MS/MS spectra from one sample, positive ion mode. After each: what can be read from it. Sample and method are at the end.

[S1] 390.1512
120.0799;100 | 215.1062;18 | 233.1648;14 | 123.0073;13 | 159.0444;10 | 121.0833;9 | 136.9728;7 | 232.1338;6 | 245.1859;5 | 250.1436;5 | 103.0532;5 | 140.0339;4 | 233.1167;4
Ion formula probably C20H24NO7+. A better scan would help confirm this. RT = 410 s.
Chance of each structure for C20H23NO7 [M+H]+: AI-77-F, CC(C)CC(NC(=O)C(O)C1C=CC(=O)O1)C1Cc2cccc(O)c2C(=O)O1, p=39%; something else, p=61%
Fragment ions: 250.1436 C14H20NO3+; 233.1167 C14H17O3+; 232.1338 C14H18NO2+; 215.1062 C14H15O2+; 159.0444 C10H7O2+; 140.0339 C6H6NO3+; 136.9728 C2HO7+; 120.0799 C8H10N+; 103.0532 C8H7+

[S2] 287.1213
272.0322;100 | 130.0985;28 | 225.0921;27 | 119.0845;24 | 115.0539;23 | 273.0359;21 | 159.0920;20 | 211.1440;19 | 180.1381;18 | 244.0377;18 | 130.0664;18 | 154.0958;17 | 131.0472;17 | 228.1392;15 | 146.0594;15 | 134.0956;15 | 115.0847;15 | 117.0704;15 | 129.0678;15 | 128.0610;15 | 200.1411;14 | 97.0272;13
Low-mass fragments fit 115.0847 C5H11N2O+. No formula scored well. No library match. RT = 412 s

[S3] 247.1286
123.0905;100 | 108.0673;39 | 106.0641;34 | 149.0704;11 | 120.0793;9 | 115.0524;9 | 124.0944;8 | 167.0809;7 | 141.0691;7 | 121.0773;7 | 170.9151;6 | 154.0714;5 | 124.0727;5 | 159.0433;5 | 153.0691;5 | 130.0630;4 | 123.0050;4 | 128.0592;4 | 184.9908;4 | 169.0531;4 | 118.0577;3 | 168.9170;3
No formula scored well. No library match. RT = 415 s

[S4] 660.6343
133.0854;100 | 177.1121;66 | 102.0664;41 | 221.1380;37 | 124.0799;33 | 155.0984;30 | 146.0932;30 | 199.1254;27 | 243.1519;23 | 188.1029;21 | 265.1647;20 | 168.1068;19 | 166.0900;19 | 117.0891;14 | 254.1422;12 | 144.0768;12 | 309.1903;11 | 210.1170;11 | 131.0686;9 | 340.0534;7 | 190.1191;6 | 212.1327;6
Candidate ion formulas, none certain: C42H82N3O2+ (53% of fragment height). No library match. RT = 434 s

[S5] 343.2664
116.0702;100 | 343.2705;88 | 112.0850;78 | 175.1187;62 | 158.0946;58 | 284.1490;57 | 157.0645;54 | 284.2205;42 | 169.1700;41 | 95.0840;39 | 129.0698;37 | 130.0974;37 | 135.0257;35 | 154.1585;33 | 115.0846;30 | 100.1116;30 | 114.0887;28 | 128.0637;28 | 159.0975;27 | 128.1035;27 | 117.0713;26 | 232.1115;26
Likely formula C17H34N4O3 ([M+H]+, ion C17H35N4O3+). Class: Carboxylic acids and derivatives. RT = 446 s.
Chance of each structure for C17H34N4O3 [M+H]+: Arg-C11:0, CCCCCCCCCCC(=O)NC(CCCNC(=N)N)C(=O)O (in silico), p=11%; something else, p=89%
Fragment ions: 343.2705 C17H35N4O3+ precursor; 284.2205 C16H30NO3+ loss of CH5N3; 175.1187 C6H15N4O2+; 169.1700 C10H21N2+; 158.0946 C11H12N+; 157.0645 C11H9O+; 154.1585 C10H20N+; 130.0974 C5H12N3O+; 129.0698 C10H9+; 116.0702 C5H10NO2+; 115.0846 C5H11N2O+; 112.0850 C5H10N3+; 100.1116 C6H14N+; 95.0840 C7H11+

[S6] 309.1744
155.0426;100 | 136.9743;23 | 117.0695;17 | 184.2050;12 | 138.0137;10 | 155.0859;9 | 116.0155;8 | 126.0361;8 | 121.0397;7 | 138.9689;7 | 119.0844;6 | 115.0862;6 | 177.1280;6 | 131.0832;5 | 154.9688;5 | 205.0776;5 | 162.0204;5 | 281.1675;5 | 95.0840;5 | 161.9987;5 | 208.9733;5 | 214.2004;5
Ion formula probably C14H26N2NaO4+. Another ion of the same compound would help confirm this. RT = 455 s.
Fragment ions: 184.2050 C12H26N+; 177.1280 C12H17O+; 155.0859 C12H11+; 138.0137 C4H5NNaO3+; 121.0397 C6H5N2O+; 119.0844 C9H11+; 117.0695 C9H9+; 115.0862 C5H11N2O+

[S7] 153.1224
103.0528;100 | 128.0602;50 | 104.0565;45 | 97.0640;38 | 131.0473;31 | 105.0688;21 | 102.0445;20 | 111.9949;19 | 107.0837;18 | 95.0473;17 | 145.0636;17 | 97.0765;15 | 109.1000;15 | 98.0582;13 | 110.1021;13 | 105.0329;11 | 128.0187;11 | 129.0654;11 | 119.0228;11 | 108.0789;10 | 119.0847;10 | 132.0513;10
No formula scored well. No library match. RT = 465 s

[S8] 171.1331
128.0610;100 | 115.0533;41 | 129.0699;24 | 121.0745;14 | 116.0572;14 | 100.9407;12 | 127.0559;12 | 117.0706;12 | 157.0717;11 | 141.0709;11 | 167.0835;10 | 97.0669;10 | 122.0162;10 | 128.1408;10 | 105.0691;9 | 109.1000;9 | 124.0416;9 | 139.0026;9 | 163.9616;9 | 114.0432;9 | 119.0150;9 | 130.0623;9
No formula scored well. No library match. RT = 467 s

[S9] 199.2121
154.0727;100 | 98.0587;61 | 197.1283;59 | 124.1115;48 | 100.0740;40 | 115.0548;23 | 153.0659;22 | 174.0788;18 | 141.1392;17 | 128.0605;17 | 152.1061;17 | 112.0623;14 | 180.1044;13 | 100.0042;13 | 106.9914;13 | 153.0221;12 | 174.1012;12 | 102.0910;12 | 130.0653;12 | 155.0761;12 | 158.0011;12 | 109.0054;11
No formula scored well. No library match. RT = 473 s

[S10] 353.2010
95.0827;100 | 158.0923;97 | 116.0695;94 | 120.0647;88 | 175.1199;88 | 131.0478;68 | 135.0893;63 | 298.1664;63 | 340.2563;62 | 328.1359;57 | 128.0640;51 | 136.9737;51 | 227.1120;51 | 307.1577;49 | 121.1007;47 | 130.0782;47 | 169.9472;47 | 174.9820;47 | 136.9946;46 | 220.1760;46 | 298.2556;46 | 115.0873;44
Likely formula C16H30N2O5 ([M+Na]+, ion C16H30N2NaO5+). Class: Carboxylic acids and derivatives. Another ion of the same compound would help confirm this. RT = 473 s.
Fragment ions: 307.1577 C14H24N2NaO4+ loss of C2H6O; 298.1664 C15H24NO5+ loss of CH6NNa; 158.0923 C9H13NNa+; 136.9946 C3H2N2NaO3+; 121.1007 C9H13+; 120.0647 C4H10NO3+; 116.0695 C5H10NO2+; 115.0873 C5H11N2O+

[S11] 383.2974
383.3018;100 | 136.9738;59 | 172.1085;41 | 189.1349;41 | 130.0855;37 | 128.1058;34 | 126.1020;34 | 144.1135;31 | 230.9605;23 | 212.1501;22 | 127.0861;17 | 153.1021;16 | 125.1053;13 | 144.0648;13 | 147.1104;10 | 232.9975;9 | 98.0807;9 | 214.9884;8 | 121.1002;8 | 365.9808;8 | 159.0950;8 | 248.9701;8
Low-mass fragments fit 147.1104 C6H15N2O2+. No formula scored well. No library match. RT = 484 s

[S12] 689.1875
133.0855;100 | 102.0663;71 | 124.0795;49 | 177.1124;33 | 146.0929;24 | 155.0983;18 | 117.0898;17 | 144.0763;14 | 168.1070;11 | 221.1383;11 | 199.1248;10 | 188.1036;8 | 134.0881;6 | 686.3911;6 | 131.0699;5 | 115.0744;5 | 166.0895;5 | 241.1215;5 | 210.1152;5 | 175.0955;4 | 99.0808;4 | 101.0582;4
Ion formula probably C36H33O14+. Another ion of the same compound would help confirm this. RT = 488 s.
Fragment ions: 241.1215 C16H17O2+; 177.1124 C8H17O4+; 175.0955 C8H15O4+; 133.0855 C6H13O3+; 131.0699 C6H11O3+; 117.0898 C6H13O2+; 115.0744 C6H11O2+

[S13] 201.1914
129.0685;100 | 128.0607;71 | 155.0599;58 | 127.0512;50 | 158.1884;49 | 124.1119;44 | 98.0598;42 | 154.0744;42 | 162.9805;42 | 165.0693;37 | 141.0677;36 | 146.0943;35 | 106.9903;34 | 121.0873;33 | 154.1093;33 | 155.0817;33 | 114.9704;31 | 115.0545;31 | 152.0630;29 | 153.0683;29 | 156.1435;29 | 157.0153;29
No formula scored well. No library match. RT = 524 s

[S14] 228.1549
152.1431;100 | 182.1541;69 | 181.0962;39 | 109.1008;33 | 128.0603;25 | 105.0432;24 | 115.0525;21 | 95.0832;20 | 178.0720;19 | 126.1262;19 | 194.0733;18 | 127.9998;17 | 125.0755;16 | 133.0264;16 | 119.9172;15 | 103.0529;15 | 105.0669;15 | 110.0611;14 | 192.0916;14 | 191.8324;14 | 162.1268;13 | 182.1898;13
Low-mass fragments fit 152.1431 C10H18N+. No formula scored well. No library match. RT = 545 s

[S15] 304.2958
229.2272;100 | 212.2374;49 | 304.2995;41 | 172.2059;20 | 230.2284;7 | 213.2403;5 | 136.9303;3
Ion formula probably C21H38N+. A better scan would help confirm this. RT = 582 s

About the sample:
Organism: Photorhabdus or Xenorhabdus
Mass spectrometer: impact
Preparation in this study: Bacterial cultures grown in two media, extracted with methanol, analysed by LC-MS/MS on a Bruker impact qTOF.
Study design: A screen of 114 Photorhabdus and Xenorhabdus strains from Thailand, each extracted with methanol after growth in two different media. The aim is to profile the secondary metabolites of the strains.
Method: Bruker impact qTOF LC-MS/MS
Material: bacterial culture extract
Extract: methanol
Study: PhotoXeno Thai screen
